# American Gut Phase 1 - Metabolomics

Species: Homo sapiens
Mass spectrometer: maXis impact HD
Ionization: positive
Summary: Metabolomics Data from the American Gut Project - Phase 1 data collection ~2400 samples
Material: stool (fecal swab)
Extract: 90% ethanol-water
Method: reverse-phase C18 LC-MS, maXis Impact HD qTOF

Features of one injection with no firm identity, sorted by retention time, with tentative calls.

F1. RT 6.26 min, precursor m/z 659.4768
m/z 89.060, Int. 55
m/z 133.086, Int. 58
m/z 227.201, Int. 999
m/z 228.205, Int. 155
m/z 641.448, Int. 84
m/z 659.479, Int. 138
Small ions: 133.086 C6H13O3+, 89.060 C4H9O2+. Ranked ion formulas (unconfirmed): C42H63N2O4+ (57% of fragment height). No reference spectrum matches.

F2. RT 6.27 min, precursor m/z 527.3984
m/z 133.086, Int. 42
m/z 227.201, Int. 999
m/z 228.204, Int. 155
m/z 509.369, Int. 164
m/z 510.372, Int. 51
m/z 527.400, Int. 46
Ranked ion formulas (unconfirmed): C28H55N4O3S+ (52% of fragment height). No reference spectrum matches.

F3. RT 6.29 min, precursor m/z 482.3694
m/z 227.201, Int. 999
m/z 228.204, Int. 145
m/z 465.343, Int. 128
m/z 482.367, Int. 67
[M+NH4]+ of C24H48O8; probably CCCCCCCCCCCC(=O)OCCOCCOCCOCCOCCOCCO or a near isomer. Estimated probability 0.77.
Fragment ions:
- 482.367: precursor
- 465.343: C24H49O8+ (loss of NH3)
- 227.201: C14H27O2+
Possible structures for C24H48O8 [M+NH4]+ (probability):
- CCCCCCCCCCCC(=O)OCCOCCOCCOCCOCCOCCO (77%)
- not listed (23%)

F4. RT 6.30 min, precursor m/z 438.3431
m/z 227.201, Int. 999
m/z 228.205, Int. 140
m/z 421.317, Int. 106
[M+NH4]+ of C22H44O7; probably CCCCCCCCCCCC(=O)OCCOCCOCCOCCOCCO or a near isomer. Estimated probability 0.75.
Fragment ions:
- 421.317: C22H45O7+ (loss of NH3)
- 227.201: C14H27O2+
Possible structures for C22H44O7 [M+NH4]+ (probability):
- CCCCCCCCCCCC(=O)OCCOCCOCCOCCOCCO (75%)
- not listed (25%)

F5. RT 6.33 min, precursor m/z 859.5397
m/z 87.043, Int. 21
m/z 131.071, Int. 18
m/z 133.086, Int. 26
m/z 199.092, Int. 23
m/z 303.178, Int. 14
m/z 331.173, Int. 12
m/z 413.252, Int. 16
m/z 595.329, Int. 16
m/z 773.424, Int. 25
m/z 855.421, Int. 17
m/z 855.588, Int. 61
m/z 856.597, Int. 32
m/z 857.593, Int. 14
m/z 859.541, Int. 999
Ion formula probably C43H80NaO15+. A better scan would help confirm this.

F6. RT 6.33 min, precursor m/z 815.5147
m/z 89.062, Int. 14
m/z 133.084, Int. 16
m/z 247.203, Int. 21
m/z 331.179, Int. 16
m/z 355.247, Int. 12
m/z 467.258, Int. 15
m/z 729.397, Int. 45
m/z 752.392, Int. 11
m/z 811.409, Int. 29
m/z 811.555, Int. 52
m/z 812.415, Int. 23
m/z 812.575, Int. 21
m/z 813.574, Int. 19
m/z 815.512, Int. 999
Ion formula probably C41H76NaO14+. This ion alone may not settle the call.

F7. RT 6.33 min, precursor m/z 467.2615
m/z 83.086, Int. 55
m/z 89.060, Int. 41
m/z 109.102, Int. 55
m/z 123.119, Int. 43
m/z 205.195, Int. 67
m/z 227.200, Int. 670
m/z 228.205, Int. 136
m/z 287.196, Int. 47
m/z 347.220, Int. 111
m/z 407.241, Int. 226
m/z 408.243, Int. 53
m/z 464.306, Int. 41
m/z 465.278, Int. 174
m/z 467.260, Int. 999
C23H40NaO8+; most likely C23H40O8 as [M+Na]+. No structure assigned. Estimated probability 0.81.
Fragment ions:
- 467.260: precursor
- 407.241: C21H36NaO6+ (loss of C2H4O2)
- 347.220: C19H32NaO4+ (loss of C4H8O4)
- 227.200: C14H27O2+
- 205.195: C15H25+
- 89.060: C4H9O2+
- 83.086: C6H11+

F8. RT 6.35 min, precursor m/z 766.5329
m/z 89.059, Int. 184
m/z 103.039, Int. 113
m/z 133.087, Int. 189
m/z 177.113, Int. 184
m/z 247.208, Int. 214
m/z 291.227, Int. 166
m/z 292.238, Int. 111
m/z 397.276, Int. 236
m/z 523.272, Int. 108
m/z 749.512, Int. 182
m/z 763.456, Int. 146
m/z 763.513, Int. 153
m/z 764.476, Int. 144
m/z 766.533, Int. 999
Ion formula probably C39H76NO13+. A better scan would help confirm this.

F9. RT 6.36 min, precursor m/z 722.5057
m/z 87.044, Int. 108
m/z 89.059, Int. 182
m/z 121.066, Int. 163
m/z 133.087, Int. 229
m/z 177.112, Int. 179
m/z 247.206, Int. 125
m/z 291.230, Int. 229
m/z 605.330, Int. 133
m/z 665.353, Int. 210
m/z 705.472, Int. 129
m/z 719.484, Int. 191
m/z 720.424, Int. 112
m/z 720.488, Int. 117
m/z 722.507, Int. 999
[M+NH4]+ of C37H68O12; best candidate, uncertain: CCCCCCCCCc1ccc(OCCOCCOCCOCCOCCOCCOCCOCCOCCOCCOCCO)cc1.

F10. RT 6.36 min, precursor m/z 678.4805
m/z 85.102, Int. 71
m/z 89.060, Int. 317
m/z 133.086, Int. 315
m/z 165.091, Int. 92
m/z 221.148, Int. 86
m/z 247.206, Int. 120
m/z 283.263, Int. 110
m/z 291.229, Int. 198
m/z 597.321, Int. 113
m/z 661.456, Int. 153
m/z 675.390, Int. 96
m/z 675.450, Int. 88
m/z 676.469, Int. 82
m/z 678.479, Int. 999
The ion is C35H68NO11+. A better scan would help confirm this.

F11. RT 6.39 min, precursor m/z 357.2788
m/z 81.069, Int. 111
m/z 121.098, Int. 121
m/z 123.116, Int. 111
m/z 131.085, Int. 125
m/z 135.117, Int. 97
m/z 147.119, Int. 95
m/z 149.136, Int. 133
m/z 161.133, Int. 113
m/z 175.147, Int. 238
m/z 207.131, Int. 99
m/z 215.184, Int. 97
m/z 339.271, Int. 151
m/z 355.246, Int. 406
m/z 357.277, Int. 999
Small ions: 161.133 C12H17+. Formula: undetermined. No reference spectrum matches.

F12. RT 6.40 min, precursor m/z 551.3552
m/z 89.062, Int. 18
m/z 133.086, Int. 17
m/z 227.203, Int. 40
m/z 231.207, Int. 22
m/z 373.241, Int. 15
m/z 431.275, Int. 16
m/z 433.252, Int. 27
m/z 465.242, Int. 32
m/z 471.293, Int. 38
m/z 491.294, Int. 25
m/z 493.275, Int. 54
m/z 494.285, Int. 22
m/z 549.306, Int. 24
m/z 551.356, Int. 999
The ion is C29H52NaO8+. This ion alone may not settle the call.

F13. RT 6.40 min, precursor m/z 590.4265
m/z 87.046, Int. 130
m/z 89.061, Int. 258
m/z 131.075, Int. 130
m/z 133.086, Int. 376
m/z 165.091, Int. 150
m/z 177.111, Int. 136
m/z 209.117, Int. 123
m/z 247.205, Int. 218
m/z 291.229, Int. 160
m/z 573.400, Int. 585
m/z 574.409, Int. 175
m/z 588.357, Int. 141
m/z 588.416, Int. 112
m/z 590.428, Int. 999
[M+NH4]+ of C31H56O9; best candidate, uncertain: CCCCCCCCCc1ccc(OCCOCCOCCOCCOCCOCCOCCOCCO)cc1.

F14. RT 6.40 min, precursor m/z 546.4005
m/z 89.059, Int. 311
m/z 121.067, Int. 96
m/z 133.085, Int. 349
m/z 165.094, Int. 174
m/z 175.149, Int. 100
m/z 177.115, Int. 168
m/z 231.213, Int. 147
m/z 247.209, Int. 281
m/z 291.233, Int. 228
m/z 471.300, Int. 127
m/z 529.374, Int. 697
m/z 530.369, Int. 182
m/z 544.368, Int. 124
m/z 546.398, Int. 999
The ion is C29H56NO8+. A better scan would help confirm this.

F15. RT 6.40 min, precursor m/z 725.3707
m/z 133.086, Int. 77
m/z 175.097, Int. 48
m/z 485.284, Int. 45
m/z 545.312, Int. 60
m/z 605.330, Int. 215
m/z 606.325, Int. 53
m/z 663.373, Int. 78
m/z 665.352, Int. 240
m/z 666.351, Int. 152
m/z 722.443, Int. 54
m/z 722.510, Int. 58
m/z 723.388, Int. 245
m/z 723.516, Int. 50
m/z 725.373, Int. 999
Ion formula probably C35H58NaO14+. A better scan would help confirm this.
